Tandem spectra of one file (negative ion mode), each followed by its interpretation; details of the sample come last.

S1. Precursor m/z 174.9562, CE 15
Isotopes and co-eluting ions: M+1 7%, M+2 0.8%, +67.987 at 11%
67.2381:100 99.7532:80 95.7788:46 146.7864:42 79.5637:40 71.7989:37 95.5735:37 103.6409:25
Likely inorganic or metal-containing ion. A better scan would help confirm this. Estimated probability 0.78. Retention time: 10 s.

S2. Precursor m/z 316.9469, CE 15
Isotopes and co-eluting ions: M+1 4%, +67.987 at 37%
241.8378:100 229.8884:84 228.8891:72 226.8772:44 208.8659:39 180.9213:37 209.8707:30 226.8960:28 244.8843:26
Likely inorganic or metal-containing ion. A better scan would help confirm this. Estimated probability 0.78. Retention time: 21 s.

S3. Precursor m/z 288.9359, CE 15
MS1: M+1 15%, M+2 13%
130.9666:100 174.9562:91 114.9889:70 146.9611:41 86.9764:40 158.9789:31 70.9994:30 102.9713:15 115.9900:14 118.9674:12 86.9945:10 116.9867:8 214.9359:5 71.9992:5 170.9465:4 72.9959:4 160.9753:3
Likely inorganic or metal-containing ion. Estimated probability 0.80. Retention time: 38 s.

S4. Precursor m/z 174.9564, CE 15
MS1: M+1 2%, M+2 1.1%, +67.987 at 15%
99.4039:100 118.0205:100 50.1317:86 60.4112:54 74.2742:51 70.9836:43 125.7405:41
Likely inorganic or metal-containing ion. A better scan would help confirm this. Estimated probability 0.78. Retention time: 18 s.

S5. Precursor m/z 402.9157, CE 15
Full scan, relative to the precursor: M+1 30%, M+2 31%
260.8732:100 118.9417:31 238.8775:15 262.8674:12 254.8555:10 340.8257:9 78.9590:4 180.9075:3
Likely inorganic or metal-containing ion. Estimated probability 0.80. Retention time: 40 s.

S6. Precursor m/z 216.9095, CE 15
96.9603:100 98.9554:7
Likely inorganic or metal-containing ion. A better scan would help confirm this. Estimated probability 0.78. Retention time: 50 s.

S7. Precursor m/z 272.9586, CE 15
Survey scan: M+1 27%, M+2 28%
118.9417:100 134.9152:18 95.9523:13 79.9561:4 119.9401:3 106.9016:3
Likely inorganic or metal-containing ion. Estimated probability 0.80. Retention time: 40 s.

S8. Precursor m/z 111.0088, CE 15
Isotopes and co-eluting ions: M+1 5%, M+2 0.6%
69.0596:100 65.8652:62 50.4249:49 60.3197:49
Tentative composition C5H3O3-. Possibly formed in the source. Some main peaks are unassigned, so the spectrum may be mixed. Retention time: 52 s.

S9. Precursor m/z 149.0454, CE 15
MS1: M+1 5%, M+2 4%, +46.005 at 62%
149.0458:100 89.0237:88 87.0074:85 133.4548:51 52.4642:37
Ion formula C5H9O5-; adduct and structure open. A better scan would help confirm this. Estimated probability 0.94. Retention time: 48 s.
Peak formulas, by exact mass: m/z 87.0074 C3H3O3- (loss of C2H6O2) | m/z 89.0237 C3H5O3- (loss of C2H4O2) | m/z 149.0458 C5H9O5- (precursor)

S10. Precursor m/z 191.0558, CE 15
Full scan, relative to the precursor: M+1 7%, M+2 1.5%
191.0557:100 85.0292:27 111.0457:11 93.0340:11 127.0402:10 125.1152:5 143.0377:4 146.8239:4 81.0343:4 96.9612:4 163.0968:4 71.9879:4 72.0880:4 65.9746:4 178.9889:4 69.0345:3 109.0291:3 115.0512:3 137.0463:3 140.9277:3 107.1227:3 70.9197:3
Tentatively Quinic acid, O=C(O)C1(O)CC(O)C(O)C(O)C1 (C7H12O6, [M-H]-). Estimated probability 0.57. Retention time: 46 s.
Peak formulas, by exact mass: m/z 69.0345 C4H5O- (loss of C3H6O5) | m/z 81.0343 C5H5O- (loss of C2H6O5) | m/z 85.0292 C4H5O2- (loss of C3H6O4) | m/z 93.0340 C6H5O- (loss of CH6O5) | m/z 109.0291 C6H5O2- (loss of CH6O4) | m/z 111.0457 C6H7O2- (loss of CH4O4) | m/z 127.0402 C6H7O3- (loss of CH2O2 + H2O) | m/z 137.0463 C4H9O5- (loss of C3H2O) | m/z 191.0557 C7H11O6- (precursor)
Ranked candidates for C7H12O6 [M-H]-: 57% Quinic acid, O=C(O)C1(O)CC(O)C(O)C(O)C1 | 5% O=C(O)C1(O)CC(CO)C(O)C1O | 4% 2,3,5,6-tetrahydroxycyclohexane-1-carboxylic acid, O=C(O)C1C(O)C(O)CC(O)C1O | 34% not listed

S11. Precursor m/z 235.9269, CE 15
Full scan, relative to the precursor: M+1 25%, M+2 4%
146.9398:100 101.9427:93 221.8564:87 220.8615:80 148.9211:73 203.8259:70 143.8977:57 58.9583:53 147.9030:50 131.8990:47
Likely inorganic or metal-containing ion. A better scan would help confirm this. Estimated probability 0.78. Retention time: 14 s.

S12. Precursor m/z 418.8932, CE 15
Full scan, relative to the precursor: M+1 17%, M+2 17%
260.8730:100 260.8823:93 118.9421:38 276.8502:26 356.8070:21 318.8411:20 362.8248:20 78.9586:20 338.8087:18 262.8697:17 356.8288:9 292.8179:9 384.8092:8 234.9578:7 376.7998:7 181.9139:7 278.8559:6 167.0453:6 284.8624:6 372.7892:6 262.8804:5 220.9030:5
Likely inorganic or metal-containing ion. A better scan would help confirm this. Estimated probability 0.78. Retention time: 41 s.

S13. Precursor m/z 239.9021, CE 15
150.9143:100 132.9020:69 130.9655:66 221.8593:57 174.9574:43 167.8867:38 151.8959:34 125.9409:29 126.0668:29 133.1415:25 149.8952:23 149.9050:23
Likely inorganic or metal-containing ion. A better scan would help confirm this. Estimated probability 0.78. Retention time: 13 s.

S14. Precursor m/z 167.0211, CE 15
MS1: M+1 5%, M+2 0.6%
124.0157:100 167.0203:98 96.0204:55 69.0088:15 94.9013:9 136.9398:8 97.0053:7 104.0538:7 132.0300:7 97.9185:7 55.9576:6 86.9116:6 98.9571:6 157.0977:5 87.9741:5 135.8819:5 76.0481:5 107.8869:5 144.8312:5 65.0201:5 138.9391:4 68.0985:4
Tentatively Uric acid, O=c1[nH]c(=O)c2[nH]c(O)nc2[nH]1 (C5H4N4O3, [M-H]-). Class: Imidazopyrimidines. Estimated probability 0.61. Retention time: 51 s.
Peak formulas, by exact mass: m/z 69.0088 C2HN2O- (loss of C3H2N2O2) | m/z 96.0204 C3H2N3O- (loss of C2HNO2) | m/z 97.0053 C3HN2O2- (loss of C2H2N2O) | m/z 124.0157 C4H2N3O2- (loss of HNCO) | m/z 167.0203 C5H3N4O3- (precursor)
Ranked candidates for C5H4N4O3 [M-H]-: 61% Uric acid, O=c1[nH]c(=O)c2[nH]c(O)nc2[nH]1 | 9% 2,4-dihydro-1H-pyrazolo[4,3-d]pyrimidine-3,5,7-trione, O=c1[nH]c(=O)c2[nH][nH]c(=O)c2[nH]1 | 30% not listed

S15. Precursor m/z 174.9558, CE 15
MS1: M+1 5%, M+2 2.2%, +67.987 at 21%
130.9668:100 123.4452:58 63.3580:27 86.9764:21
Likely inorganic or metal-containing ion. A better scan would help confirm this. Estimated probability 0.78. Retention time: 26 s.

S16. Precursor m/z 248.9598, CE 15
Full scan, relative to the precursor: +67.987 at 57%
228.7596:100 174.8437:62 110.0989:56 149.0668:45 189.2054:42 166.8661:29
Likely inorganic or metal-containing ion. A better scan would help confirm this. Estimated probability 0.78. Retention time: 31 s.

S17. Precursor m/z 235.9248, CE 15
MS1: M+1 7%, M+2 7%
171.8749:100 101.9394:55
Likely inorganic or metal-containing ion. A better scan would help confirm this. Estimated probability 0.78. Retention time: 37 s.

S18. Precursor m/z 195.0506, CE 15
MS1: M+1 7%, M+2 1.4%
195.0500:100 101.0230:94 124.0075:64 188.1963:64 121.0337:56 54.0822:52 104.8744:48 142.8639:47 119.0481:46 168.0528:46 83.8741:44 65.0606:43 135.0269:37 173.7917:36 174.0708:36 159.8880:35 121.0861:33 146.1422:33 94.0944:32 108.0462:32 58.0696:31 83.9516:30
Ion formula C6H11O7-; adduct and structure open. A better scan would help confirm this. Some main peaks are unassigned, so the spectrum may be mixed. Retention time: 43 s.

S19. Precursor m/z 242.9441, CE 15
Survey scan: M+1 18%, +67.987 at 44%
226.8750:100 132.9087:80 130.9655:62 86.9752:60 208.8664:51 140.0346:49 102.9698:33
Likely inorganic or metal-containing ion. A better scan would help confirm this. Estimated probability 0.77. Retention time: 33 s.

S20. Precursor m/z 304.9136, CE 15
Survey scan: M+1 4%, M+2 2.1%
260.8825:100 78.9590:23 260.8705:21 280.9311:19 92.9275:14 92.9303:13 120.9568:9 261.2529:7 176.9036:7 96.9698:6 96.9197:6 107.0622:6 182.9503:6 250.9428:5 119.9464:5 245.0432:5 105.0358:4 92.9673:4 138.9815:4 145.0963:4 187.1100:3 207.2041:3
Likely inorganic or metal-containing ion. A better scan would help confirm this. Estimated probability 0.78. Retention time: 41 s.

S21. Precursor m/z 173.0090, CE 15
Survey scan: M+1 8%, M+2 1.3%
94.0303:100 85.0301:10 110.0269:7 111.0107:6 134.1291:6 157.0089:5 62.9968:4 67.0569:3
Ion formula C6H5O6-; adduct and structure open. Some main peaks are unassigned, so the spectrum may be mixed. Retention time: 53 s.

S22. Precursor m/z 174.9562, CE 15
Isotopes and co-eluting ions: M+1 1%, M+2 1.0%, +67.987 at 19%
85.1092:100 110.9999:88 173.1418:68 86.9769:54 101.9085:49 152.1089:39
Tentative composition CH5O6P2-. Some main peaks are unassigned, so the spectrum may be mixed. Retention time: 34 s.

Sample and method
Acquired on: Waters SYNAPT G2-S
